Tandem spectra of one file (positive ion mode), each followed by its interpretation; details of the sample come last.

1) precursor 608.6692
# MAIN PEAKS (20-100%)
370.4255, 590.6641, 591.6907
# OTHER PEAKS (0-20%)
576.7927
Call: Best ion formula, uncertain: C41H86NO+. This scan alone may not settle the call. Observed at 70.1 min.

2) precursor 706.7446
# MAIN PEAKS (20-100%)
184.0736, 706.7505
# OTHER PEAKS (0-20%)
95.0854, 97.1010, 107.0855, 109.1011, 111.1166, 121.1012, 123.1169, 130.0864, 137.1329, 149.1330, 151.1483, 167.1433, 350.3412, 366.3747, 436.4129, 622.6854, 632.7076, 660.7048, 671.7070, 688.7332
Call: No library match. No confident formula. Losses from the precursor: H2O to 688.7332, H2O + NH3 to 671.7070, C2H6O to 660.7048. Fragments with one fitting formula: 167.1433 C11H19O+, 151.1483 C11H19+, 149.1330 C11H17+, 137.1329 C10H17+, 130.0864 C6H12NO2+, 123.1169 C9H15+, 121.1012 C9H13+, 111.1166 C8H15+, 109.1011 C8H13+, 107.0855 C8H11+, 97.1010 C7H13+, 95.0854 C7H11+. Observed at 70.2 min.

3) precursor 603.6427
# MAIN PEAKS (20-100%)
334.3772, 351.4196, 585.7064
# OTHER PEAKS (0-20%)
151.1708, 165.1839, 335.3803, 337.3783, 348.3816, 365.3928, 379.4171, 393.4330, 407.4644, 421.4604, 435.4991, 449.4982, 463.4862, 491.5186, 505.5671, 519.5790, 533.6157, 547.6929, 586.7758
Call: Best ion formula, uncertain: C42H83O+. This scan alone may not settle the call. Observed at 70.2 min.

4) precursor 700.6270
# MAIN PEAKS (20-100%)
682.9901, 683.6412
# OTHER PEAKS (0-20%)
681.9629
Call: Best ion formula, uncertain: C42H86NO4S+. This scan alone may not settle the call. Some main peaks are unassigned, so the spectrum may be mixed. Observed at 70.3 min.

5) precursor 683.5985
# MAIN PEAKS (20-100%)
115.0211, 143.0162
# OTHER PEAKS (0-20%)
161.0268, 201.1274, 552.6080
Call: Ion C42H83O4S+, likely [M+H]+ of C42H82O4S; structure open. (p = 0.74). Observed at 70.3 min.
Annotated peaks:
  201.1274 = C14H17O+
  161.0268 = C6H9O3S+
  143.0162 = C6H7O2S+
  115.0211 = C5H7OS+
Candidates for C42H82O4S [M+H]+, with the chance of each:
  octadecyl 3-(3-octadecoxy-3-oxopropyl)sulfanylpropanoate, CCCCCCCCCCCCCCCCCCOC(=O)CCSCCC(=O)OCCCCCCCCCCCCCCCCCC, p=0.45
  CC(C)CCCCCCCCCCCCCCCOC(=O)CCSCCC(=O)OCCCCCCCCCCCCCCCC(C)C, p=0.04
  not listed, p=0.51

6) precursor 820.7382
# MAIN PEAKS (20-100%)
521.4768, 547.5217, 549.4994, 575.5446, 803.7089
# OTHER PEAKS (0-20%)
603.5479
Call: Composition C51H98NO6+; not identified further. This scan alone may not settle the call. Observed at 70.5 min.

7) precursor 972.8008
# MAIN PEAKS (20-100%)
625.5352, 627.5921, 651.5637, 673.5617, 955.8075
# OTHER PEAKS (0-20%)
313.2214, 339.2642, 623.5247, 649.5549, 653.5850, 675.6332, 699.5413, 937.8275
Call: Best ion formula, uncertain: C63H106NO6+. Observed at 70.5 min.

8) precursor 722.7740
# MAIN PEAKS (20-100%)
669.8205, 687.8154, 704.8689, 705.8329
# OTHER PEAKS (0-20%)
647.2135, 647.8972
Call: Best ion formula, uncertain: C48H100NO2+. This scan alone may not settle the call. Some main peaks are unassigned, so the spectrum may be mixed. Observed at 70.6 min.

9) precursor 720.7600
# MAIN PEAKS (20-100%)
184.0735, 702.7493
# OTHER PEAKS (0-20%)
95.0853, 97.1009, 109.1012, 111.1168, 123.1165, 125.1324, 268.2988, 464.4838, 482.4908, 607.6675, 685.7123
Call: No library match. No confident formula. Losses from the precursor: H2O to 702.7493. Fragments with one fitting formula: 123.1165 C9H15+, 111.1168 C8H15+, 109.1012 C8H13+, 97.1009 C7H13+, 95.0853 C7H11+. Observed at 70.6 min.

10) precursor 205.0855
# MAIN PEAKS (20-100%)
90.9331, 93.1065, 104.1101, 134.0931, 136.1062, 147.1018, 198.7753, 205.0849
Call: Best ion formula, uncertain: C12H13O3+. This scan alone may not settle the call. Observed at 70.6 min.

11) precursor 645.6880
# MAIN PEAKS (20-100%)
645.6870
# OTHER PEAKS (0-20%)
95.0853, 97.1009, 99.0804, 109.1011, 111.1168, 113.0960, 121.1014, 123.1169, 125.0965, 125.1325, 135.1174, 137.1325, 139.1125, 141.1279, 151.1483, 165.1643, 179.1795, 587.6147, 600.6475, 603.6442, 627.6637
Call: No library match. Ranked ion formulas (unconfirmed): C45H89O+ (92% of fragment height). Fragments with one fitting formula: 165.1643 C12H21+, 151.1483 C11H19+, 141.1279 C9H17O+, 139.1125 C9H15O+, 137.1325 C10H17+, 135.1174 C10H15+, 125.1325 C9H17+, 125.0965 C8H13O+, 123.1169 C9H15+, 121.1014 C9H13+, 113.0960 C7H13O+, 111.1168 C8H15+, 109.1011 C8H13+, 99.0804 C6H11O+, 97.1009 C7H13+, 95.0853 C7H11+. Observed at 70.7 min.

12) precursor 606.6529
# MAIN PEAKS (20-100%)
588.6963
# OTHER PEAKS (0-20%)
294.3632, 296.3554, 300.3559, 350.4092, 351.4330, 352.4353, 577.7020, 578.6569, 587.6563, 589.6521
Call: Likely inorganic or metal-containing ion. This scan alone may not settle the call. (p = 0.78). Observed at 70.8 min.

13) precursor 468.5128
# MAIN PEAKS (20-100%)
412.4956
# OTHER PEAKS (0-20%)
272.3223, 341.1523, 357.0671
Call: Composition C31H66NO+; not identified further. This scan alone may not settle the call. Some main peaks are unassigned, so the spectrum may be mixed. Observed at 70.9 min.

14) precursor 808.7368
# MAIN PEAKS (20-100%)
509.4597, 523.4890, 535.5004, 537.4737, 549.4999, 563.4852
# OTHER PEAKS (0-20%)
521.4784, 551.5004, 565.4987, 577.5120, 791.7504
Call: Composition C50H98NO6+; not identified further. Observed at 70.9 min.

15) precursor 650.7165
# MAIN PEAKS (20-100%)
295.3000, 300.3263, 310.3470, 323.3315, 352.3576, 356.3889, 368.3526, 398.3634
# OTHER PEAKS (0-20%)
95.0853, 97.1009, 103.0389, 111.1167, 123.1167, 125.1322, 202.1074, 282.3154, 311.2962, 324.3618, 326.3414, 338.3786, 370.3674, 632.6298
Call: Best ion formula, uncertain: C44H92NO+. This scan alone may not settle the call. (p = 0.77). Observed at 71.0 min.
Annotated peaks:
  356.3889 = C23H50NO+
  338.3786 = C23H48N+
  326.3414 = C21H44NO+
  324.3618 = C22H46N+
  323.3315 = C22H43O+
  310.3470 = C21H44N+
  300.3263 = C19H42NO+
  295.3000 = C20H39O+
  282.3154 = C19H40N+
  125.1322 = C9H17+
  123.1167 = C9H15+
  111.1167 = C8H15+
  97.1009 = C7H13+
  95.0853 = C7H11+

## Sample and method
Sample origin: Homo sapiens
MS platform: LTQ Orbitrap Velos
Run details: method: lipidomics, positive mode, HSS T3 column, LTQ Orbitrap Velos; time: 36 h; extract: MPLEx chloroform phase (lipids); treatment: icMERS-CoV infection; material: primary human microvascular endothelial cells
Data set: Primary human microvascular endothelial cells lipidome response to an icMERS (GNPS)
